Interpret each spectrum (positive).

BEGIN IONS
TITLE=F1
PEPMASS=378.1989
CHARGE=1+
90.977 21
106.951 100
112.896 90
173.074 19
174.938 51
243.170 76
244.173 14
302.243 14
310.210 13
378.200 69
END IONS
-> Formula: undetermined. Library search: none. RT = 0.2 min

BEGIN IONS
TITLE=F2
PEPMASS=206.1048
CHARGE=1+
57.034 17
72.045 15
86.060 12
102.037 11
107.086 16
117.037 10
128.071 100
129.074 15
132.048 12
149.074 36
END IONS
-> By mass alone: 86.060 C4H8NO+, 72.045 C3H6NO+, 57.034 C3H5O+. Formula: undetermined. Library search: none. RT = 2.9 min

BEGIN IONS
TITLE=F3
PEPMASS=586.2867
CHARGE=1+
70.065 26 C4H8N+
72.081 16 C4H10N+
84.081 8 C5H10N+
86.097 73 C5H12N+
120.081 100 C8H10N+
136.076 16 C8H10NO+
157.134 11 C8H17N2O+
221.093 17 C11H13N2O3+
233.165 10 C14H21N2O+
368.159 17 C20H22N3O4+
END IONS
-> Tentative composition C29H40N5O8+. RT = 3.0 min

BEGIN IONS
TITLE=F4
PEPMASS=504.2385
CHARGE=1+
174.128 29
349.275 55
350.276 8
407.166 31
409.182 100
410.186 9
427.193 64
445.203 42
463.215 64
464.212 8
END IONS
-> By mass alone: 174.128 C12H16N+. Formula: undetermined. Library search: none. RT = 4.9 min
